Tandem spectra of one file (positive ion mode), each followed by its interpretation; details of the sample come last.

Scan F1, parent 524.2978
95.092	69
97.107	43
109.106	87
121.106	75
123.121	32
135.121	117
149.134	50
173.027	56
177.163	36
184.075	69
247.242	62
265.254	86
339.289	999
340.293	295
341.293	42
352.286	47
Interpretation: The ion is C24H47NO9P+. This scan alone may not settle the call. Elutes at 5.9 min.

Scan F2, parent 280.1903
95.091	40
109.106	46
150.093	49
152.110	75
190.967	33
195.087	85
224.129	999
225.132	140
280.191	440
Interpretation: Losses from the precursor: C4H8 to 224.129. Formula candidates: C16H26NO3+ (33% of fragment height). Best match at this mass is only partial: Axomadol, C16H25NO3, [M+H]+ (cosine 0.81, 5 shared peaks). Elutes at 6.0 min.

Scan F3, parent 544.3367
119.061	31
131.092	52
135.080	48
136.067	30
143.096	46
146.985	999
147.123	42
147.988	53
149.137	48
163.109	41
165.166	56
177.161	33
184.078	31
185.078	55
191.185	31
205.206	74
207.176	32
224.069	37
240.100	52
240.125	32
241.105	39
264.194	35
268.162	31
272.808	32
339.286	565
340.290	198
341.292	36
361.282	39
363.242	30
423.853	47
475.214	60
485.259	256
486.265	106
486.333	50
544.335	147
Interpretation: C26H52NNaO7P+; most likely C26H52NO7P as [M+Na]+. No structure assigned. Class: Glycerophospholipids. Elutes at 6.1 min.
Annotated peaks: 146.985: C4H4O4P+ | 163.109: C9H16NaO+ | 165.166: C12H21+ | 339.286: C19H40NaO3+ | 486.333: C24H50NNaO5P+ (loss of C2H2O2) | 544.335: C26H52NNaO7P+ (precursor)

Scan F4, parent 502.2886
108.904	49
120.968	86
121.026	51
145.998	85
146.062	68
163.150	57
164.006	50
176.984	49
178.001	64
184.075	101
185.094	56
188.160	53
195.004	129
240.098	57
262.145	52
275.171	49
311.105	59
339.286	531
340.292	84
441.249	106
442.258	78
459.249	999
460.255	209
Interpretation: Probably LPE 18:1, C23H46NO7P, as [M+Na]+. Elutes at 6.1 min.
Annotated peaks: 120.968: C2H2O4P+ | 121.026: C5H6NaO2+ | 145.998: C2H6NNaO3P+ | 195.004: C3H9NaO6P+ | 262.145: C15H20NO3+ | 459.249: C21H41NaO7P+ (loss of C2H5N)

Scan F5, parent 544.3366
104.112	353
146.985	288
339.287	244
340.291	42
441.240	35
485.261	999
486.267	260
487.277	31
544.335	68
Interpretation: The ion is C26H52NNaO7P+. Elutes at 6.2 min.

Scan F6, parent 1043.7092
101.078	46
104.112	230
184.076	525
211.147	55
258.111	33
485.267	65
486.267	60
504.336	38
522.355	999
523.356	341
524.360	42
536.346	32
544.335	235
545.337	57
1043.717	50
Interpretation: The ion is C52H105N2O14P2+. Some main peaks are unassigned, so the spectrum may be mixed. Elutes at 6.2 min.

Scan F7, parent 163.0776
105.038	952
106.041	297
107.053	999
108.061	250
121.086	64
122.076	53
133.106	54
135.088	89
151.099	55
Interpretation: Formula candidates: C7H15O2S+ (46% of fragment height). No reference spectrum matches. Elutes at 6.3 min.

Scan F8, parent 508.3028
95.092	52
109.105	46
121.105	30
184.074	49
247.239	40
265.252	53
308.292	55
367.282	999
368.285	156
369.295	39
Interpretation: Best ion formula, uncertain: C24H47NO8P+. This scan alone may not settle the call. Elutes at 6.3 min.

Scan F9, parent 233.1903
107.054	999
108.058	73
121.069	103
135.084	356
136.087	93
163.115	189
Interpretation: Best ion formula, uncertain: C16H25O+. The call may need more than this one scan. Some main peaks are unassigned, so the spectrum may be mixed. Elutes at 6.4 min.

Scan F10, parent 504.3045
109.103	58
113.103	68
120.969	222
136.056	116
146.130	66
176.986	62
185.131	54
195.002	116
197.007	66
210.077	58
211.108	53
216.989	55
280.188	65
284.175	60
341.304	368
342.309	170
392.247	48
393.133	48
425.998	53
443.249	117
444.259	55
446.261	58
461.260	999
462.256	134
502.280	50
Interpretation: The ion is C23H48NNaO7P+. This scan alone may not settle the call. Elutes at 6.5 min.

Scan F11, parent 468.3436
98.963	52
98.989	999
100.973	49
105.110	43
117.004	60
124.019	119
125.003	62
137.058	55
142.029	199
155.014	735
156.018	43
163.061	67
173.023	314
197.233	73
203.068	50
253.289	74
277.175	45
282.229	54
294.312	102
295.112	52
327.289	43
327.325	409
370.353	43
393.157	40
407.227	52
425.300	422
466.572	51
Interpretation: The ion is C23H51NO6P+. Elutes at 6.6 min.

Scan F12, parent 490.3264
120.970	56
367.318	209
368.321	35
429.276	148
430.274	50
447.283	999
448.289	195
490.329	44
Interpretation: The ion is C23H50NNaO6P+. This scan alone may not settle the call. Elutes at 6.7 min.

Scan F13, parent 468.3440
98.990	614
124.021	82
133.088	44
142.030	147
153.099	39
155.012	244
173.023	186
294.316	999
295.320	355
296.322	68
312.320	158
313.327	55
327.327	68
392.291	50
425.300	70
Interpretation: Probably LPE O-18:0, C23H50NO6P, as [M+H]+. Elutes at 6.7 min.

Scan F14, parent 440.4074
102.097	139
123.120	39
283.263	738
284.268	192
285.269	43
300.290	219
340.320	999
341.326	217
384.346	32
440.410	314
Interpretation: The ion is C27H54NO3+. This scan alone may not settle the call. Elutes at 6.7 min.

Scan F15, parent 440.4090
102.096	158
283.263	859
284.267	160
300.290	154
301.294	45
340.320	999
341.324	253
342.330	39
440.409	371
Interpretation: C27H54NO3+; most likely C27H53NO3 as [M+H]+. No structure assigned. Elutes at 6.7 min.

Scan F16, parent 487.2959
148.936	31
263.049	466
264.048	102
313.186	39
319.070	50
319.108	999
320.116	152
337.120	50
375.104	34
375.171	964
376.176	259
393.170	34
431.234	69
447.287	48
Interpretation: Best ion formula, uncertain: C29H44O4P+. This scan alone may not settle the call. Elutes at 6.8 min.

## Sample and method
Species: Trachymyrmex septentrionalis
Mass spectrometer: impact
Material: ant
Extract: dichloromethane-methanol 2:1
Treatment: Trichoderma sp. JKS1879
Dataset: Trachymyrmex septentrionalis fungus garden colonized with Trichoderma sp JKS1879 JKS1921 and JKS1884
Tags: Fungus garden, Trichoderma
